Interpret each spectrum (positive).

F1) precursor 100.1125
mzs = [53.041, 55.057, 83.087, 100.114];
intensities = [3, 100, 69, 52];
Composition C6H14N+; not identified further. Elutes at 18.4 min.

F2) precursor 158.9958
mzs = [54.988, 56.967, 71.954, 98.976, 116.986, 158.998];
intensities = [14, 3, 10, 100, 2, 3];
Likely inorganic or metal-containing ion. (p = 0.80). Elutes at 17.8 min.

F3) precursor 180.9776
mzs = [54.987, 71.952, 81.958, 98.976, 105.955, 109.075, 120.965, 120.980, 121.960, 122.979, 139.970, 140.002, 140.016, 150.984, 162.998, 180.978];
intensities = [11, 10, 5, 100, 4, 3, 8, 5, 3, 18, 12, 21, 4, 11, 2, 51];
Likely inorganic or metal-containing ion. (p = 0.80). Elutes at 17.8 min.

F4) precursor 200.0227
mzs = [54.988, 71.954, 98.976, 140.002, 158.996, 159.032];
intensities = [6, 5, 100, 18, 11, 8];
Reads as calcium adduct ion (CaC6H10NO4+). (p = 0.80). Elutes at 18.2 min.

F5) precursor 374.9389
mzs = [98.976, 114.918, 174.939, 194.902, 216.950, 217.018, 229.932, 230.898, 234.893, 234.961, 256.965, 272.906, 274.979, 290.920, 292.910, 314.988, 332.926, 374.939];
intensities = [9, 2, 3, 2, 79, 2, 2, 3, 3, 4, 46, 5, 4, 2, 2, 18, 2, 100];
Likely inorganic or metal-containing ion. (p = 0.80). Elutes at 18.3 min.

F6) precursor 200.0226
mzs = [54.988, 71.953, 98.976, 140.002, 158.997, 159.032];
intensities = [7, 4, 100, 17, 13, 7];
Reads as calcium adduct ion (CaC6H10NO4+). (p = 0.80). Elutes at 17.8 min.

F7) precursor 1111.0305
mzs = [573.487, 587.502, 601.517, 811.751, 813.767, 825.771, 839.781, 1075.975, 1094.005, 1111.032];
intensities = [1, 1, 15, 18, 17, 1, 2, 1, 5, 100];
Ion formula probably C72H136NO6+. Elutes at 12.7 min.

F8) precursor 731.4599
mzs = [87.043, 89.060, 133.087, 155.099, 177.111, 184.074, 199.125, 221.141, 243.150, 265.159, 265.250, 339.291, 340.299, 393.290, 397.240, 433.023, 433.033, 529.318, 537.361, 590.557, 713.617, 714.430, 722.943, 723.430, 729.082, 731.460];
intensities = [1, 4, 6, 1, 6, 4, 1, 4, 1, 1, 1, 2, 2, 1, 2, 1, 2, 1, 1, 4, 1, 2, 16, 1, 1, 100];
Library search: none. No confident formula. Low-mass fragments fit 89.060 C4H9O2+, 87.043 C4H7O2+. Often a marker: 89.060 (polyethylene glycol unit); isomers are possible. Elutes at 17.8 min.

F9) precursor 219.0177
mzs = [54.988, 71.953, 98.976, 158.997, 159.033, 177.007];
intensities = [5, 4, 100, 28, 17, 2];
Likely metal adduct ion. (p = 0.66). Elutes at 18.3 min.

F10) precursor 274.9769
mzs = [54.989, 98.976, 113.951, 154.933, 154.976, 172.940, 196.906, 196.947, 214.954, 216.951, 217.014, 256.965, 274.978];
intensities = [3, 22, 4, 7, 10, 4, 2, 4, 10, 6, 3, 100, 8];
Likely inorganic or metal-containing ion. (p = 0.80). Elutes at 18.3 min.

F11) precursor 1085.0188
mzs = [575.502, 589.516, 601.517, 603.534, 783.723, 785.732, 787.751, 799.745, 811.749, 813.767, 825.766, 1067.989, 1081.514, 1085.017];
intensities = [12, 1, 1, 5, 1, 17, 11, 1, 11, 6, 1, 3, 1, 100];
Ion formula probably C70H134NO6+. Elutes at 12.6 min.

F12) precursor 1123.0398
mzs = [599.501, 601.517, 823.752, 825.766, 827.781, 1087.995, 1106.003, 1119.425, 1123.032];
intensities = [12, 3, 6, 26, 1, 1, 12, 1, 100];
Ion formula probably C73H136NO6+. Elutes at 12.5 min.

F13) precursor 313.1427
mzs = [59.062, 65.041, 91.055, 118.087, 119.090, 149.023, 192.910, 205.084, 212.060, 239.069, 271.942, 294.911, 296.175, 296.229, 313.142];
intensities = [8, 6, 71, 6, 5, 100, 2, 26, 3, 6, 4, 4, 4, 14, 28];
[M+H]+ of C19H20O4; a weak lead is Benzyl butyl phthalate, CCCCOC(=O)c1ccccc1C(=O)OCc1ccccc1 or something close to it. This spectrum alone may not be enough to confirm it. (p = 0.55). Elutes at 18.3 min.
Chance of each structure for C19H20O4 [M+H]+: Benzyl butyl phthalate, CCCCOC(=O)c1ccccc1C(=O)OCc1ccccc1 0.55 | something else 0.45

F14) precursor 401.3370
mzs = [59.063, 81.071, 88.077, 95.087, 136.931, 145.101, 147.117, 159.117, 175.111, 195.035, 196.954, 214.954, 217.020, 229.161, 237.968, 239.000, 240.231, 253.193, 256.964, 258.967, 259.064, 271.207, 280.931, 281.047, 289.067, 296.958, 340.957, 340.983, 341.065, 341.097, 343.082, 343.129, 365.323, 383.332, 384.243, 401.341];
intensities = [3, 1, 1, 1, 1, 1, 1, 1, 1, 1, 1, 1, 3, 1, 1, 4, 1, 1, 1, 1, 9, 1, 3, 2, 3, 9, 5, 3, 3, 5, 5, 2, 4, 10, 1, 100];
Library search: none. No confident formula. Low-mass fragments fit 159.117 C12H15+, 147.117 C11H15+, 95.087 C7H11+. Elutes at 16.0 min.

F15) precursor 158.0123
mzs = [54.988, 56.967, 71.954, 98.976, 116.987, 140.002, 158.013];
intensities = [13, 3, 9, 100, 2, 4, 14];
Likely inorganic or metal-containing ion. (p = 0.80). Elutes at 18.2 min.

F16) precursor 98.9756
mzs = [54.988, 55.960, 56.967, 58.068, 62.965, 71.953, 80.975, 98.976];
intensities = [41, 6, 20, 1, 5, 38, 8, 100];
Likely inorganic or metal-containing ion. (p = 0.80). Elutes at 18.3 min.

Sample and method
Sample origin: Mus musculus
Study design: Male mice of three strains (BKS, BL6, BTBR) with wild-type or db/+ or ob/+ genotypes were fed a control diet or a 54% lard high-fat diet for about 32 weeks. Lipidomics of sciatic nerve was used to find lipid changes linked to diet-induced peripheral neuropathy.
Strain: BKS (C57BLKS/J)
Genotype: db/+ heterozygote
Treatment: high-fat diet (54% kcal lard)
Time: 36 weeks of age
Material: sciatic nerve
Method: QTOF positive mode
Project: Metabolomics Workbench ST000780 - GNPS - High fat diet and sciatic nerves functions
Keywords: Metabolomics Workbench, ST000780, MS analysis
